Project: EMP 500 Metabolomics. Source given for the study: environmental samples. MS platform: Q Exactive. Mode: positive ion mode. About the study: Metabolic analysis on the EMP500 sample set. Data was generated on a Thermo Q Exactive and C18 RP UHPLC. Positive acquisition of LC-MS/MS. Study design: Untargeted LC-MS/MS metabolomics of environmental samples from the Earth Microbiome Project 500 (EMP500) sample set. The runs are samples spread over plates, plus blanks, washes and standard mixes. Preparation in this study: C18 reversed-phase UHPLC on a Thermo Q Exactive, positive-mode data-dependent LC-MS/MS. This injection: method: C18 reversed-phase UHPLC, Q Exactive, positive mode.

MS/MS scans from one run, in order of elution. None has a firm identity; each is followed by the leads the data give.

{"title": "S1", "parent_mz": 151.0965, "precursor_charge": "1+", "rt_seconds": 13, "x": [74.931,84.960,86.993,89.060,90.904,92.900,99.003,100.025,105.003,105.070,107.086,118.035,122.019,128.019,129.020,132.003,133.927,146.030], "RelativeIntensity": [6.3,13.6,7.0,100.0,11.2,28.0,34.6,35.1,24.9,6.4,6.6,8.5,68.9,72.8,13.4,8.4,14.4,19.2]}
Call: [M+H]+ of C6H14O4; best candidate, uncertain: Triethylene glycol, OCCOCCOCCO. Some main peaks are unassigned, so the spectrum may be mixed.

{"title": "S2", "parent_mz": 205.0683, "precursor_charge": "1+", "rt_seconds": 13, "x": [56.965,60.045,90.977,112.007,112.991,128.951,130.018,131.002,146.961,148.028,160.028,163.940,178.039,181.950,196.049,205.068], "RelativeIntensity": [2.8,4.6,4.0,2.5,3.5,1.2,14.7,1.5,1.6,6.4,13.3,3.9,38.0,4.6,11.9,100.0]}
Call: Ion formula C6H14NaO6+; adduct and structure open. This scan alone may not settle the call.

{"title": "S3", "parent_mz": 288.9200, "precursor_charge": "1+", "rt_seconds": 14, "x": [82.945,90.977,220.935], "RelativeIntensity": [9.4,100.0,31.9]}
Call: Likely inorganic or metal-containing ion. (p = 0.80)

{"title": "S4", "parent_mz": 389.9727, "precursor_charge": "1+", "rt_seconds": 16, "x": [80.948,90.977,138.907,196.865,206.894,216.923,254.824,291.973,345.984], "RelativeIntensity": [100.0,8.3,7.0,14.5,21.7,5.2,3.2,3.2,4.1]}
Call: Likely inorganic or metal-containing ion. (p = 0.80)

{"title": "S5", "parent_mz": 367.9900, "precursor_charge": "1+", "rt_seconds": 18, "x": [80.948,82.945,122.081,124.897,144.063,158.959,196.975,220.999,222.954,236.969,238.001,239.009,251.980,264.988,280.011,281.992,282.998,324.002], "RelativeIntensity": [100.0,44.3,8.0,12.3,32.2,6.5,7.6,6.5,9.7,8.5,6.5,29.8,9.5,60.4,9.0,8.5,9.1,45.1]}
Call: Likely metal adduct ion. This scan alone may not settle the call. (p = 0.75)

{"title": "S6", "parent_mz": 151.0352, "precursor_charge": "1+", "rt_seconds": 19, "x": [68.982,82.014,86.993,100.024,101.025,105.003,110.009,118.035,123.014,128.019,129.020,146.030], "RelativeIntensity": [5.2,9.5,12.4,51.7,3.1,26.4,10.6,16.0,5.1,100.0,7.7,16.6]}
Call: Reads as magnesium adduct ion (MgC5H7N2O2+). (p = 0.79)

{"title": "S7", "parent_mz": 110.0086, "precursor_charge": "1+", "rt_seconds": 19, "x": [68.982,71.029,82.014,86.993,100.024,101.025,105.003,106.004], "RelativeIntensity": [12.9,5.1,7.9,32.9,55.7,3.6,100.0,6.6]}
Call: Reads as magnesium adduct ion (MgC3H4NO2+). (p = 0.96)

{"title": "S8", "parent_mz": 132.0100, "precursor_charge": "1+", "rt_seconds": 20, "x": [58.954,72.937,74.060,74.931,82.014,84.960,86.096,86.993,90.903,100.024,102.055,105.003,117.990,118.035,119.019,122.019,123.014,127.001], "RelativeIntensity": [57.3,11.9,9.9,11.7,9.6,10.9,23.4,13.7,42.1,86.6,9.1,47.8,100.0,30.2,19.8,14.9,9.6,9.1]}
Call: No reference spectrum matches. Formula: undetermined. Mass differences fit C3H9N to 72.937.

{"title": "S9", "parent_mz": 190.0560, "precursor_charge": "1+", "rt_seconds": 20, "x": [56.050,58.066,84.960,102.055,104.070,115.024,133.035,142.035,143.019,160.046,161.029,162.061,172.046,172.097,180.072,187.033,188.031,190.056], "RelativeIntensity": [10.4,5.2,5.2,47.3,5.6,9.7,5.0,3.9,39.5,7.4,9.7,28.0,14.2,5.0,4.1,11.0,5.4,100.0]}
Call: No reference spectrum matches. Formula: undetermined. Mass differences fit H2O to 172.046, CO to 162.061, CH2O to 160.046, C2H5NO2 to 115.024.

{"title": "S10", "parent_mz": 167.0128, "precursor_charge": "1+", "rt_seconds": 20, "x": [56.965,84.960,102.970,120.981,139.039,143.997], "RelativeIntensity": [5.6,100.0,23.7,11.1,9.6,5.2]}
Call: Likely inorganic or metal-containing ion. (p = 0.80)

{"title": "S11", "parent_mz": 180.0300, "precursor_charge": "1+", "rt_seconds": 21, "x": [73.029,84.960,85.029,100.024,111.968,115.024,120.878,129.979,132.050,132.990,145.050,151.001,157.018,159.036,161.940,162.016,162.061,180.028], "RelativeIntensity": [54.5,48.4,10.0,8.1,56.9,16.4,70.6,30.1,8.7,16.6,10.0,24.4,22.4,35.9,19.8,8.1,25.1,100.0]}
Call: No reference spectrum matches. Formula: undetermined. Mass differences fit C5H8 to 111.968. Small ions: 85.029 C4H5O2+.

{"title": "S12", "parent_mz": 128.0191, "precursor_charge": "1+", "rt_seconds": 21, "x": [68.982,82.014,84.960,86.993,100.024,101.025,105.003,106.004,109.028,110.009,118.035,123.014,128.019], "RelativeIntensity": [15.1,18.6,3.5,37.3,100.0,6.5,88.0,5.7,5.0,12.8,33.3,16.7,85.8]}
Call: Reads as magnesium adduct ion (MgC3H6NO3+). (p = 0.73)

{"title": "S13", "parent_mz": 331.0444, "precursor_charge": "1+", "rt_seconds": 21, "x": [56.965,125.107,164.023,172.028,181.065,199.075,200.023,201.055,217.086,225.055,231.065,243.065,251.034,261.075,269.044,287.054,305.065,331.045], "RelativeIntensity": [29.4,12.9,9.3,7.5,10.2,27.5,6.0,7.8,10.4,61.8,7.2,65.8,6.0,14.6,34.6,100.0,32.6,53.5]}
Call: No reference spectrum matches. Formula: undetermined. Mass differences fit CO2 to 287.054. Small ions: 125.107 C7H13N2+.

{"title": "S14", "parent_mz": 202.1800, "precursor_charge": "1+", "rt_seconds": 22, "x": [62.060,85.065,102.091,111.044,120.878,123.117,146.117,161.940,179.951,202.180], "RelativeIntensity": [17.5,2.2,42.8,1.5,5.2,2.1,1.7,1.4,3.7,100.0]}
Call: Likely 4-Hydroxy-1-(2-hydroxyethyl)-2,2,6,6-tetramethylpiperidine, CC1(C)CC(O)CC(C)(C)N1CCO (C11H23NO2, [M+H]+). (p = 0.76).
Structure candidates for C11H23NO2 [M+H]+, most likely first: 0.76 4-Hydroxy-1-(2-hydroxyethyl)-2,2,6,6-tetramethylpiperidine, CC1(C)CC(O)CC(C)(C)N1CCO; 0.04 1-(2-hydroxyethyl)-2,2,5,6-tetramethylpiperidin-4-ol, CC1C(O)CC(C)(C)N(CCO)C1C; 0.04 1-(2-hydroxyethyl)-2,2,5,5-tetramethylpiperidin-4-ol, CC1(C)CN(CCO)C(C)(C)CC1O; 0.16 other
Fragment ions: m/z 202.180 C11H24NO2+ precursor; m/z 146.117 C7H16NO2+ (C4H8 lost); m/z 123.117 C9H15+ (C2H9NO2 lost); m/z 102.091 C5H12NO+; m/z 85.065 C5H9O+; m/z 62.060 C2H8NO+

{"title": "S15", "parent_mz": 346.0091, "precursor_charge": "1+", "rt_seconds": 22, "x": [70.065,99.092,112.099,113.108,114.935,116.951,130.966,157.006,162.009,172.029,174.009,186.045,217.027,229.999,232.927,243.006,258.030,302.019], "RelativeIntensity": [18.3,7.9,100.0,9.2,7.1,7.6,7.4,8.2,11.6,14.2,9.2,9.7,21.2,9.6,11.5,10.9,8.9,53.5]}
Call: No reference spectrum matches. Formula: undetermined. Mass differences fit CO2 to 302.019. Small ions: 99.092 C5H11N2+, 70.065 C4H8N+. Often a marker: 70.065 (proline immonium); isomers are possible.

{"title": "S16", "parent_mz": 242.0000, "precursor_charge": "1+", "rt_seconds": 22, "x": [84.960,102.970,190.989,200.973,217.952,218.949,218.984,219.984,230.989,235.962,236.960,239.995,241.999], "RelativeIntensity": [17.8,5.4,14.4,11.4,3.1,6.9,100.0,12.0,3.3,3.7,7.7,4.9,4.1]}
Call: Likely inorganic or metal-containing ion. (p = 0.80)

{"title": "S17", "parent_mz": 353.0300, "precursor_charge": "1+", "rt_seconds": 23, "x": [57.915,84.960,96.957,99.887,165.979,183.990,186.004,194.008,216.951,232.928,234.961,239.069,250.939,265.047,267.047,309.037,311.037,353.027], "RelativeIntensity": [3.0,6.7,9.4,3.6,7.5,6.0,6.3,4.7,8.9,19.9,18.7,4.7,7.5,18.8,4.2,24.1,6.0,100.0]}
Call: Reads as calcium adduct ion (CaC13H12N3O5Na+). This scan alone may not settle the call. (p = 0.69)

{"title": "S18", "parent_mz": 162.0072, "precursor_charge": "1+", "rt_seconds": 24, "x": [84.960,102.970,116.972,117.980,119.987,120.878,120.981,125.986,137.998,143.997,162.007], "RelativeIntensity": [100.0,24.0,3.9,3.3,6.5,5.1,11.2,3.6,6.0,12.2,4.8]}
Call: Likely inorganic or metal-containing ion. (p = 0.80)

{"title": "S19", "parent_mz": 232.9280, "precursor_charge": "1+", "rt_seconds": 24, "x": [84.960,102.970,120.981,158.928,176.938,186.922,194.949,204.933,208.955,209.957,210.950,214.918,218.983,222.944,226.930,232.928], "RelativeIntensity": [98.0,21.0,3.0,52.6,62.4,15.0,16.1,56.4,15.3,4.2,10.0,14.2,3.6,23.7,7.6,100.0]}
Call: Likely inorganic or metal-containing ion. (p = 0.80)

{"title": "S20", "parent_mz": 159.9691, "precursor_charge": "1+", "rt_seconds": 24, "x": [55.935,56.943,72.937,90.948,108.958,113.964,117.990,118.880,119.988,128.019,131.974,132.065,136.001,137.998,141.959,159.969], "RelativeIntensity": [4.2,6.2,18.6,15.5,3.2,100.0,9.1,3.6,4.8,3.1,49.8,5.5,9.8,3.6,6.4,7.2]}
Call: Likely inorganic or metal-containing ion. (p = 0.80)

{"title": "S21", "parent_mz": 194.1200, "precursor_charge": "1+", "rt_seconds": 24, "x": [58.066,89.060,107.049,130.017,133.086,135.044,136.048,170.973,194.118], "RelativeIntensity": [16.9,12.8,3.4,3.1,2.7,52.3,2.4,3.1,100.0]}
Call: Ion C11H16NO2+, likely [M+H]+ of C11H15NO2; structure open. (p = 0.84).
Structure candidates for C11H15NO2 [M+H]+, most likely first: 0.20 Butyl 4-aminobenzoate, CCCCOC(=O)c1ccc(N)cc1; 0.04 pentyl pyridine-4-carboxylate, CCCCCOC(=O)c1ccncc1; 0.76 other
Fragment ions: m/z 194.118 C11H16NO2+ precursor; m/z 135.044 C8H7O2+ (C3H9N lost); m/z 107.049 C7H7O+ (C4H9NO lost); m/z 58.066 C3H8N+

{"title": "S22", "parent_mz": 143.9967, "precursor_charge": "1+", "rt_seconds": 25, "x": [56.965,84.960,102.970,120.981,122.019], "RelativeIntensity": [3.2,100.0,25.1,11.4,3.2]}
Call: Likely inorganic or metal-containing ion. (p = 0.80)

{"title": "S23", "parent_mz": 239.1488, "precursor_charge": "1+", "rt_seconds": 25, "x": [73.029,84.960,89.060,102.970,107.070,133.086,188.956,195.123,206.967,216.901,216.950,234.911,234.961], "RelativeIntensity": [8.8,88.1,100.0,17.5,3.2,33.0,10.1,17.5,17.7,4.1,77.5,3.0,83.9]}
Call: Likely pentaethylene glycol, OCCOCCOCCOCCOCCO (C10H22O6, [M+H]+). Some main peaks are unassigned, so the spectrum may be mixed.

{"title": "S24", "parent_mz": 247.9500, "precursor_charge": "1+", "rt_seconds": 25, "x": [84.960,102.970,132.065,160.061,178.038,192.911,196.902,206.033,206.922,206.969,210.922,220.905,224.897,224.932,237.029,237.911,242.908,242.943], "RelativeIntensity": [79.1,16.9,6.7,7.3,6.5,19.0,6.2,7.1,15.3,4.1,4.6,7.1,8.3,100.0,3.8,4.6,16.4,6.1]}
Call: Likely inorganic or metal-containing ion. (p = 0.80)

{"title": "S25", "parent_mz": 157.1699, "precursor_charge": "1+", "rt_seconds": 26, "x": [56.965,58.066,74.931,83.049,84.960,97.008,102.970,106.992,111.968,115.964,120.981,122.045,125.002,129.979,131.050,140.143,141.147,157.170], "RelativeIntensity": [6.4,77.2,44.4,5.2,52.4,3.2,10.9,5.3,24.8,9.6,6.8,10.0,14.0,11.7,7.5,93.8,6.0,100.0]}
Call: [M+H]+ of C9H20N2; best candidate, uncertain: 4-Amino-2,2,6,6-tetramethylpyridine, CC1(C)CC(N)CC(C)(C)N1.
